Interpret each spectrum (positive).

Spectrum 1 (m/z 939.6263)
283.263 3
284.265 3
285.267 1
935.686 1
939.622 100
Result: Composition C46H92NaO17+; not identified further. This ion alone may not settle the call. Retention time: 8.3 min.

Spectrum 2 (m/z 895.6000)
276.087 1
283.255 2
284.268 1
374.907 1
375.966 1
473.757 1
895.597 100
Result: Best ion formula, uncertain: C44H88NaO16+. A better scan would help confirm this. Retention time: 8.3 min.

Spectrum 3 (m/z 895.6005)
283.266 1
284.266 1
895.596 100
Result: Best ion formula, uncertain: C44H88NaO16+. A better scan would help confirm this. Retention time: 8.3 min.

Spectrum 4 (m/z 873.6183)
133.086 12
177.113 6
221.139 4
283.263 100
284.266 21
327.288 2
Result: Tentatively CCCCCCCCCCCCCCCC(=O)OCCOCCOCCOCCOCCOCCOCCOCCOCCOCCOCCOCCOCCOCCO or a related isomer (C44H88O16, [M+H]+). (p = 0.61). Retention time: 8.3 min.
Peak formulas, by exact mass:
- m/z 283.263 C18H35O2+
- m/z 221.139 C10H21O5+
- m/z 177.113 C8H17O4+
- m/z 133.086 C6H13O3+
Chance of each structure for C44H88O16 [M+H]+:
- CCCCCCCCCCCCCCCC(=O)OCCOCCOCCOCCOCCOCCOCCOCCOCCOCCOCCOCCOCCOCCO (61%)
- none of these (39%)

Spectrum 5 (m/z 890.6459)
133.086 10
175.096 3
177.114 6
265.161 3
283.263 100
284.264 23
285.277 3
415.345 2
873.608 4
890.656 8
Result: [M+NH4]+ of C44H88O16; probably CCCCCCCCCCCCCCCC(=O)OCCOCCOCCOCCOCCOCCOCCOCCOCCOCCOCCOCCOCCOCCO or a near isomer. (p = 0.71). Retention time: 8.3 min.
Peak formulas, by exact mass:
- m/z 283.263 C18H35O2+
- m/z 177.114 C8H17O4+
- m/z 133.086 C6H13O3+
Chance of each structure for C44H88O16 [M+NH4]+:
- CCCCCCCCCCCCCCCC(=O)OCCOCCOCCOCCOCCOCCOCCOCCOCCOCCOCCOCCOCCOCCO (71%)
- none of these (29%)

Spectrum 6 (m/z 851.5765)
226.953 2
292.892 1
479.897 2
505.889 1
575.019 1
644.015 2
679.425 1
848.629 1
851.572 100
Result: Best ion formula, uncertain: C42H84NaO15+. This ion alone may not settle the call. Retention time: 8.3 min.

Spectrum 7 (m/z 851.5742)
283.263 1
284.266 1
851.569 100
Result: Tentatively CCCCCCCCCCCCCCCC(=O)OCCOCCOCCOCCOCCOCCOCCOCCOCCOCCOCCOCCOCCO or a related isomer (C42H84O15, [M+Na]+). This ion alone may not settle the call. (p = 0.60). Retention time: 8.4 min.
Peak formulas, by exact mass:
- m/z 851.569 C42H84NaO15+ (precursor)
- m/z 283.263 C18H35O2+

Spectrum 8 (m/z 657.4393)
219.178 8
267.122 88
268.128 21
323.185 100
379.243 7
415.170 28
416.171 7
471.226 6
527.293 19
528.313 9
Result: Tentatively CC(C)(C)c1cc(CCC(=O)OCC(CO)(CO)COC(=O)CCc2cc(C(C)(C)C)c(O)c(C(C)(C)C)c2)cc(C(C)(C)C)c1O (C39H60O8, [M+H]+). (p = 0.61). Retention time: 8.4 min.
Peak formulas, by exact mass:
- m/z 415.170 C23H27O7+
- m/z 323.185 C18H27O5+
- m/z 267.122 C14H19O5+
Chance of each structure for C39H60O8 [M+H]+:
- CC(C)(C)c1cc(CCC(=O)OCC(CO)(CO)COC(=O)CCc2cc(C(C)(C)C)c(O)c(C(C)(C)C)c2)cc(C(C)(C)C)c1O (61%)
- CC(C)(C)c1cc(CCC(=O)OCC(C)(COC(=O)CCc2cc(C(C)(C)C)c(O)c(C(C)(C)C)c2)C(O)O)cc(C(C)(C)C)c1O (7%)
- none of these (32%)

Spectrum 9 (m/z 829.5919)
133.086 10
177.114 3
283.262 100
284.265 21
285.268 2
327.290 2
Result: Tentatively CCCCCCCCCCCCCCCC(=O)OCCOCCOCCOCCOCCOCCOCCOCCOCCOCCOCCOCCOCCO or a related isomer (C42H84O15, [M+H]+). (p = 0.64). Retention time: 8.4 min.
Peak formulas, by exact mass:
- m/z 283.262 C18H35O2+
- m/z 133.086 C6H13O3+
Chance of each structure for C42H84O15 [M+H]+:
- CCCCCCCCCCCCCCCC(=O)OCCOCCOCCOCCOCCOCCOCCOCCOCCOCCOCCOCCOCCO (64%)
- none of these (36%)

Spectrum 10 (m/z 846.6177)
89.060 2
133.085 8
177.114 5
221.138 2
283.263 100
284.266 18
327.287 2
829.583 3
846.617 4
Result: [M+NH4]+ of C42H84O15; probably CCCCCCCCCCCCCCCC(=O)OCCOCCOCCOCCOCCOCCOCCOCCOCCOCCOCCOCCOCCO or a near isomer. (p = 0.73). Retention time: 8.4 min.
Peak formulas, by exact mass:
- m/z 846.617 C42H88NO15+ (precursor)
- m/z 283.263 C18H35O2+
- m/z 133.085 C6H13O3+
Chance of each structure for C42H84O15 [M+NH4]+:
- CCCCCCCCCCCCCCCC(=O)OCCOCCOCCOCCOCCOCCOCCOCCOCCOCCOCCOCCOCCO (73%)
- none of these (27%)

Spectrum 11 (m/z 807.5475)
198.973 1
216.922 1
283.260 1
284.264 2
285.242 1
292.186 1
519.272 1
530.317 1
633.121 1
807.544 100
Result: Composition C40H80NaO14+; not identified further. This ion alone may not settle the call. Retention time: 8.4 min.

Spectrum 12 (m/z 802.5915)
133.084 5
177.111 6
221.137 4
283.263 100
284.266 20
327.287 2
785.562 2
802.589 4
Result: [M+NH4]+ of C40H80O14; probably CCCCCCCCCCCCCCCC(=O)OCCOCCOCCOCCOCCOCCOCCOCCOCCOCCOCCOCCO or a near isomer. (p = 0.71). Retention time: 8.4 min.
Peak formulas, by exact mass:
- m/z 802.589 C40H84NO14+ (precursor)
- m/z 283.263 C18H35O2+
- m/z 177.111 C8H17O4+
- m/z 133.084 C6H13O3+
Chance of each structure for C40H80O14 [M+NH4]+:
- CCCCCCCCCCCCCCCC(=O)OCCOCCOCCOCCOCCOCCOCCOCCOCCOCCOCCOCCO (71%)
- none of these (29%)

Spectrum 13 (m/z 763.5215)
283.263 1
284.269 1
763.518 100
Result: [M+Na]+ of C38H76O13; probably CCCCCCCCCCCCCCCC(=O)OCCOCCOCCOCCOCCOCCOCCOCCOCCOCCOCCO or a near isomer. (p = 0.73). Retention time: 8.4 min.
Peak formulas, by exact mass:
- m/z 763.518 C38H76NaO13+ (precursor)
- m/z 283.263 C18H35O2+
Chance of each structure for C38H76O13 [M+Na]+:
- CCCCCCCCCCCCCCCC(=O)OCCOCCOCCOCCOCCOCCOCCOCCOCCOCCOCCO (73%)
- none of these (27%)

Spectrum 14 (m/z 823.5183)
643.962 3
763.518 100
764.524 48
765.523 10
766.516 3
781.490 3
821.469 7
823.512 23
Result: Best ion formula, uncertain: C40H80KO14+. This ion alone may not settle the call. Retention time: 8.5 min.

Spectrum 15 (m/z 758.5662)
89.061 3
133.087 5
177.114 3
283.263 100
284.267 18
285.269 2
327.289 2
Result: [M+NH4]+ of C38H76O13; probably CCCCCCCCCCCCCCCC(=O)OCCOCCOCCOCCOCCOCCOCCOCCOCCOCCOCCO or a near isomer. Class: Fatty Acyls. (p = 0.72). Retention time: 8.5 min.
Peak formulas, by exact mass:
- m/z 283.263 C18H35O2+
- m/z 133.087 C6H13O3+
Chance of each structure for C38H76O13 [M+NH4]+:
- CCCCCCCCCCCCCCCC(=O)OCCOCCOCCOCCOCCOCCOCCOCCOCCOCCOCCO (72%)
- none of these (28%)

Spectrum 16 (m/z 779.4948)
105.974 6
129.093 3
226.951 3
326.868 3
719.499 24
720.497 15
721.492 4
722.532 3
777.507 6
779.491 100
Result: Composition C38H76KO13+; not identified further. This ion alone may not settle the call. Retention time: 8.5 min.

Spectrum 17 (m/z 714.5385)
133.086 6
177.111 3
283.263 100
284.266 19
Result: [M+NH4]+ of C36H72O12; probably CCCCCCCCCCCCCCCC(=O)OCCOCCOCCOCCOCCOCCOCCOCCOCCOCCO or a near isomer. (p = 0.74). Retention time: 8.5 min.
Peak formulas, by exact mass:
- m/z 283.263 C18H35O2+
- m/z 133.086 C6H13O3+
Chance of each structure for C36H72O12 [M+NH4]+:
- CCCCCCCCCCCCCCCC(=O)OCCOCCOCCOCCOCCOCCOCCOCCOCCOCCO (74%)
- none of these (26%)

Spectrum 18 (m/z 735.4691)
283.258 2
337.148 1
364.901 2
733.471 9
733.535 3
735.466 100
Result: Best ion formula, uncertain: C36H72KO12+. This ion alone may not settle the call. Retention time: 8.5 min.

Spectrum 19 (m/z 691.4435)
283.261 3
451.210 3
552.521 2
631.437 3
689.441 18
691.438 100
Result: Composition C34H68KO11+; not identified further. This ion alone may not settle the call. Retention time: 8.5 min.

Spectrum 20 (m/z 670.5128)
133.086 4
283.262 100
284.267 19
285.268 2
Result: [M+NH4]+ of C34H68O11; probably CCCCCCCCCCCCCCCC(=O)OCCOCCOCCOCCOCCOCCOCCOCCOCCO or a near isomer. (p = 0.71). Retention time: 8.6 min.
Peak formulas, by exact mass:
- m/z 283.262 C18H35O2+
Chance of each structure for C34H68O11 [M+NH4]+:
- CCCCCCCCCCCCCCCC(=O)OCCOCCOCCOCCOCCOCCOCCOCCOCCO (71%)
- none of these (29%)

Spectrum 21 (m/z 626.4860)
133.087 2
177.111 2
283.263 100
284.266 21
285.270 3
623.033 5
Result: [M+NH4]+ of C32H64O10; probably CCCCCCCCCCCCCCCC(=O)OCCOCCOCCOCCOCCOCCOCCOCCO or a near isomer. (p = 0.78). Retention time: 8.6 min.
Peak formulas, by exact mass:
- m/z 283.263 C18H35O2+
Chance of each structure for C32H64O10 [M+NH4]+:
- CCCCCCCCCCCCCCCC(=O)OCCOCCOCCOCCOCCOCCOCCOCCO (78%)
- none of these (22%)

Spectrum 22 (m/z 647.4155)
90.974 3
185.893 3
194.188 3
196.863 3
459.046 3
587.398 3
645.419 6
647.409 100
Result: Composition C32H64KO10+; not identified further. This ion alone may not settle the call. Retention time: 8.6 min.

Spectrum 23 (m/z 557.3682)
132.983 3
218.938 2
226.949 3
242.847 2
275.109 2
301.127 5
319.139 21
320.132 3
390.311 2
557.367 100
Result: Tentatively CCCCCCCCCCCCCCCC(=O)OCCOCCOCCOCCOCCOCC(=O)O or a related isomer (C28H54O9, [M+Na]+). A better scan would help confirm this. (p = 0.69). Retention time: 8.6 min.
Chance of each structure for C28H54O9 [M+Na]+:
- CCCCCCCCCCCCCCCC(=O)OCCOCCOCCOCCOCCOCC(=O)O (69%)
- none of these (31%)

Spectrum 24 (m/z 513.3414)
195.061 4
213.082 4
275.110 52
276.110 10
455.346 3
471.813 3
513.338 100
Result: [M+Na]+ of C26H50O8; probably CCCCCCCCCCCCCCCC(=O)OCCOCCOCCOCCOCC(=O)O or a near isomer. Class: Carboxylic acids and derivatives. (p = 0.75). Retention time: 8.6 min.
Peak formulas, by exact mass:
- m/z 513.338 C26H50NaO8+ (precursor)
- m/z 195.061 C8H12NaO4+
Chance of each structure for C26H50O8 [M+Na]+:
- CCCCCCCCCCCCCCCC(=O)OCCOCCOCCOCCOCC(=O)O (75%)
- none of these (25%)

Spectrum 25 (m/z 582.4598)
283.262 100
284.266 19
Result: [M+NH4]+ of C30H60O9; probably CCCCCCCCCCCCCCCC(=O)OCCOCCOCCOCCOCCOCCOCCO or a near isomer. (p = 0.75). Retention time: 8.6 min.
Peak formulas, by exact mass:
- m/z 283.262 C18H35O2+
Chance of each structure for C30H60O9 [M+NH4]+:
- CCCCCCCCCCCCCCCC(=O)OCCOCCOCCOCCOCCOCCOCCO (75%)
- none of these (25%)

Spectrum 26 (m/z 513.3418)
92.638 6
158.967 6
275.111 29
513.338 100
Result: [M+Na]+ of C26H50O8; probably CCCCCCCCCCCCCCCC(=O)OCCOCCOCCOCCOCC(=O)O or a near isomer. A better scan would help confirm this. (p = 0.73). Retention time: 8.6 min.
Chance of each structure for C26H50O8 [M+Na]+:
- CCCCCCCCCCCCCCCC(=O)OCCOCCOCCOCCOCC(=O)O (73%)
- none of these (27%)

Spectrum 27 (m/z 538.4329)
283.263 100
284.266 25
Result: Tentatively CCCCCCCCCCCCCCCC(=O)OCCOCCOCCOCCOCCOCCO or a related isomer (C28H56O8, [M+NH4]+). A better scan would help confirm this. (p = 0.67). Retention time: 8.7 min.
Peak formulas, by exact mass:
- m/z 283.263 C18H35O2+
Chance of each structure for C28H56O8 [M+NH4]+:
- CCCCCCCCCCCCCCCC(=O)OCCOCCOCCOCCOCCOCCO (67%)
- none of these (33%)

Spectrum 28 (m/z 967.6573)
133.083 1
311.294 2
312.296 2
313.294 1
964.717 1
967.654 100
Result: Best ion formula, uncertain: C48H96NaO17+. This ion alone may not settle the call. Retention time: 9.1 min.

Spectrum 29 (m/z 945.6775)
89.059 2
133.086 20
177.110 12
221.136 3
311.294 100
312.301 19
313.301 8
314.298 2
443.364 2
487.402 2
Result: Best ion formula, uncertain: C48H97O17+. (p = 0.80). Retention time: 9.1 min.
Peak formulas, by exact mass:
- m/z 311.294 C20H39O2+
- m/z 177.110 C8H17O4+
- m/z 133.086 C6H13O3+

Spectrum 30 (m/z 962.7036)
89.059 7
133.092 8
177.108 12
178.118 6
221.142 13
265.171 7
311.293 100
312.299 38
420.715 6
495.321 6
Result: Ion C48H100NO17+, likely [M+NH4]+ of C48H96O17; structure open. (p = 0.80). Retention time: 9.1 min.
Peak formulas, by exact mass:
- m/z 311.293 C20H39O2+
- m/z 89.059 C4H9O2+
Chance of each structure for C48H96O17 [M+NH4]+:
- CCCCCCCCCCCCCCCCCC(=O)OCCOCCOCCOCCOCCOCCOCCOCCOCCOCCOCCOCCOCCOCCOCCO (in silico) (16%)
- none of these (84%)

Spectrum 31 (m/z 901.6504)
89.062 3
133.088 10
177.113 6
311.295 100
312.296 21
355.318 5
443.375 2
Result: Best ion formula, uncertain: C46H93O16+. (p = 0.62). Retention time: 9.1 min.
Peak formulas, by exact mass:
- m/z 355.318 C22H43O3+
- m/z 311.295 C20H39O2+
- m/z 177.113 C8H17O4+
- m/z 133.088 C6H13O3+
Chance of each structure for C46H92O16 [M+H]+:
- CCCCCCCCCCCCCCCCCC(=O)OCCOCCOCCOCCOCCOCCOCCOCCOCCOCCOCCOCCOCCOCCO (49%)
- none of these (51%)

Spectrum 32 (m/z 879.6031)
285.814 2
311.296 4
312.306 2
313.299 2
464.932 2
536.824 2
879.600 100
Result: Best ion formula, uncertain: C44H88NaO15+. This ion alone may not settle the call. Retention time: 9.1 min.

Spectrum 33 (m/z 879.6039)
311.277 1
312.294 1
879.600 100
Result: Best ion formula, uncertain: C44H88NaO15+. This ion alone may not settle the call. Retention time: 9.1 min.

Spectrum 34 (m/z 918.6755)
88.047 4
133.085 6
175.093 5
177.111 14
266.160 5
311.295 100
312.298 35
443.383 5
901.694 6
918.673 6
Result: Tentatively CCCCCCCCCCCCCCCCCC(=O)OCCOCCOCCOCCOCCOCCOCCOCCOCCOCCOCCOCCOCCOCCO or a related isomer (C46H92O16, [M+NH4]+). (p = 0.53). Retention time: 9.1 min.
Peak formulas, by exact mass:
- m/z 918.673 C46H96NO16+ (precursor)
- m/z 443.383 C30H51O2+
- m/z 311.295 C20H39O2+
- m/z 266.160 C11H24NO6+
- m/z 177.111 C8H17O4+
- m/z 133.085 C6H13O3+
Chance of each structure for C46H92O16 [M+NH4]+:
- CCCCCCCCCCCCCCCCCC(=O)OCCOCCOCCOCCOCCOCCOCCOCCOCCOCCOCCOCCOCCOCCO (53%)
- none of these (47%)

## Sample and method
Acquired on: maXis
Sample: setting: bioreactor; treatment: Glycocholic acid; time: 0 h
Dataset: Bile Acid Bioreactor Samples
